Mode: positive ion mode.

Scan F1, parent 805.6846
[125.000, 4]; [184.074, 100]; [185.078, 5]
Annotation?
Best ion formula, uncertain: C45H94N2O7P+. It comes off at 22.4 min.
Peak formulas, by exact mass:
184.074 C5H15NO4P+

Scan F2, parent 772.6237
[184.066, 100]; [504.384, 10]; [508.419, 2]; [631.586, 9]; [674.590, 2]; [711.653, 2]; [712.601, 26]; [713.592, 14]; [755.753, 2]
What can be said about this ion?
Best ion formula, uncertain: C44H87NO7P+. It comes off at 22.6 min.
Peak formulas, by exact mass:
712.601 C42H83NO5P+
504.384 C27H55NO5P+

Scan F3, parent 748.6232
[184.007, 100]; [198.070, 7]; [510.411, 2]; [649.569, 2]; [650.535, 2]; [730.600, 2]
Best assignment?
Best ion formula, uncertain: C42H87NO7P+. This scan alone may not settle the call. It comes off at 22.7 min.

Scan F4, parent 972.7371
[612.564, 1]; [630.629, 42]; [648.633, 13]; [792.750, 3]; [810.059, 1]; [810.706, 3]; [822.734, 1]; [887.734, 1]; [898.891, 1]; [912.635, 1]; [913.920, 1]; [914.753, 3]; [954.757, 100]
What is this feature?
Composition C54H102NO13+; not identified further. This scan alone may not settle the call. Some main peaks are unassigned, so the spectrum may be mixed. It comes off at 22.9 min.

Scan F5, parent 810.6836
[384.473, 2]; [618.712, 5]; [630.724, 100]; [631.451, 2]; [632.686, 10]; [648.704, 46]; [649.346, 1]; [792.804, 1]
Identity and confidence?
Best ion formula, uncertain: C48H92NO8+. Some main peaks are unassigned, so the spectrum may be mixed. It comes off at 24.0 min.

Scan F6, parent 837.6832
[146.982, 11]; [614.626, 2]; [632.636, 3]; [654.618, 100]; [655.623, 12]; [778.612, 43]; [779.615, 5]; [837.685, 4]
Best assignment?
Probably SM 42:1;O2, C47H95N2O6P, as [M+Na]+. It comes off at 24.1 min.
Peak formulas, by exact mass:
837.685 C47H95N2NaO6P+ (precursor)
778.612 C44H86NNaO6P+
146.982 C2H5NaO4P+

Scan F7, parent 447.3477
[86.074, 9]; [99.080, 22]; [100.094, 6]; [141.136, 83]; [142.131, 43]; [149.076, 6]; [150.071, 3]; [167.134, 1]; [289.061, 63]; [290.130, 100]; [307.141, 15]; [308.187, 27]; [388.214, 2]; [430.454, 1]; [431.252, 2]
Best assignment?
Best ion formula, uncertain: C28H47O4+. Some main peaks are unassigned, so the spectrum may be mixed. It comes off at 26.9 min.

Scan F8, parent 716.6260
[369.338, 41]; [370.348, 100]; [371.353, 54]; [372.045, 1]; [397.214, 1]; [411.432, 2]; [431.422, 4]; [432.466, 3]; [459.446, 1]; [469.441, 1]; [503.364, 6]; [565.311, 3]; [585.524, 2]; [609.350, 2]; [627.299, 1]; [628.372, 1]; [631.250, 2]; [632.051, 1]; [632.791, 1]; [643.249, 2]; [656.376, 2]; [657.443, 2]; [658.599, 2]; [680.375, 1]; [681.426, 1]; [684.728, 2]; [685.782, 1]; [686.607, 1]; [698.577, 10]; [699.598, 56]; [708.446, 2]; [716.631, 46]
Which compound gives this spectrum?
Best ion formula, uncertain: C49H80NO2+. The selected precursor is its M+2 isotope peak. It comes off at 27.8 min.

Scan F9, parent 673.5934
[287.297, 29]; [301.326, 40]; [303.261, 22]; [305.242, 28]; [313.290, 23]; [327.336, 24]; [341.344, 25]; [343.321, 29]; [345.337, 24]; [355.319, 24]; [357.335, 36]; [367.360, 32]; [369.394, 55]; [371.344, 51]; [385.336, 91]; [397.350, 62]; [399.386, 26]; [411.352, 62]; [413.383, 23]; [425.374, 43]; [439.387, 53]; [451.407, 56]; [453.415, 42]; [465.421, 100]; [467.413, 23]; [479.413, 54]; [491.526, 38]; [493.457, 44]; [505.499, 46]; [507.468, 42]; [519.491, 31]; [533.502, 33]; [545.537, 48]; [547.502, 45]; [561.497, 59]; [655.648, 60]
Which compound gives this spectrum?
Best ion formula, uncertain: C47H77O2+. Another ion of the same compound would help confirm this. It comes off at 28.0 min.

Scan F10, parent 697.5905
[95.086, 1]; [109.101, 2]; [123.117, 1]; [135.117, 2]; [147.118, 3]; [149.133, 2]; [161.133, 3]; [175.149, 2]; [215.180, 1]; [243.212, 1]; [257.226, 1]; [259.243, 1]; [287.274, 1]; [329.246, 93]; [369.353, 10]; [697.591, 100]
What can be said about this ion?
Ion C47H78NaO2+, likely [M+Na]+ of C47H78O2; structure open. It comes off at 28.4 min.
Peak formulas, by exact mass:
697.591 C47H78NaO2+ (precursor)
369.353 C27H45+
329.246 C20H34NaO2+

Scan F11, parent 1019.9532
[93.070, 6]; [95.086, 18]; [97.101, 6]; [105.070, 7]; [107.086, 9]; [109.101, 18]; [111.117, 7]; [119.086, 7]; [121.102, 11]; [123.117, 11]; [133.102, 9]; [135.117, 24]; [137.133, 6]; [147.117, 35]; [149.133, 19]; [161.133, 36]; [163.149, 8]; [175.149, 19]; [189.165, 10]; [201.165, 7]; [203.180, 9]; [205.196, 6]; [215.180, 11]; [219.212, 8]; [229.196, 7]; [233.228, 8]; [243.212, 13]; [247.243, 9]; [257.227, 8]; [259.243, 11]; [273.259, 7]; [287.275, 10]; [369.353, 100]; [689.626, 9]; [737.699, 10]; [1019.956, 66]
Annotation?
By mass alone: 163.149 C12H19+, 161.133 C12H17+, 149.133 C11H17+, 147.117 C11H15+, 137.133 C10H17+, 135.117 C10H15+, 133.102 C10H13+, 123.117 C9H15+, 121.102 C9H13+, 119.086 C9H11+, 111.117 C8H15+, 109.101 C8H13+, 107.086 C8H11+, 105.070 C8H9+, 97.101 C7H13+, 95.086 C7H11+, 93.070 C7H9+. It comes off at 29.0 min.

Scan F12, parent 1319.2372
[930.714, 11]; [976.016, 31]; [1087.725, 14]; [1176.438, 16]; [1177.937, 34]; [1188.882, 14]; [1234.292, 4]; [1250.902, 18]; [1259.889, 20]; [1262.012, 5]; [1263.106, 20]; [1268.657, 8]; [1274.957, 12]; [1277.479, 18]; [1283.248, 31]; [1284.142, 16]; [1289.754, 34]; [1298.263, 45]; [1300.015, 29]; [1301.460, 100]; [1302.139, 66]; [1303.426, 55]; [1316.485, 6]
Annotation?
Best ion formula, uncertain: C90H160NO4+. Another ion of the same compound would help confirm this. It comes off at 29.0 min.

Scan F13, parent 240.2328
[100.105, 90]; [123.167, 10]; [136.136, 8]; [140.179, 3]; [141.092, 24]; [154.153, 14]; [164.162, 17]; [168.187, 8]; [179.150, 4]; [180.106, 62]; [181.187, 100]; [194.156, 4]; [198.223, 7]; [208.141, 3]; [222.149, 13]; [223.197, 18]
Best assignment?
Best ion formula, uncertain: C15H30NO+. This scan alone may not settle the call. It comes off at 30.7 min.

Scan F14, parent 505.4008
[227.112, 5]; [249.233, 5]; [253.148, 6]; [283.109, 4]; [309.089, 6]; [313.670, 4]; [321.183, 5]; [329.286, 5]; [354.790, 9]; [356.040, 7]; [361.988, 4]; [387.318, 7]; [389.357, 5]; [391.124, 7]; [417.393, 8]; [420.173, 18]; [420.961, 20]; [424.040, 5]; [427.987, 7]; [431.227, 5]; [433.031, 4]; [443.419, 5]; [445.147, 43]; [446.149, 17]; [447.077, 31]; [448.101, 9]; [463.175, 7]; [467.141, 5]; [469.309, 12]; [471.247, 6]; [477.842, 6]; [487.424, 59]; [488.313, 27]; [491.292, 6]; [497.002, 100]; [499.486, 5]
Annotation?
Best ion formula, uncertain: C30H53N2O4+. This scan alone may not settle the call. It comes off at 32.1 min.

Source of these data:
Acquired on: LTQ Velos ETD
Preparation in this study: Modified Folch (MPLEx) extraction of 200 µL CSF; lipids reconstituted in methanol, CSH C18 UPLC, Velos-ETD Orbitrap, positive mode, HCD and CID fragmentation.
Run type: pooled QC
Method: lipidomics LC-MS/MS positive mode
Project: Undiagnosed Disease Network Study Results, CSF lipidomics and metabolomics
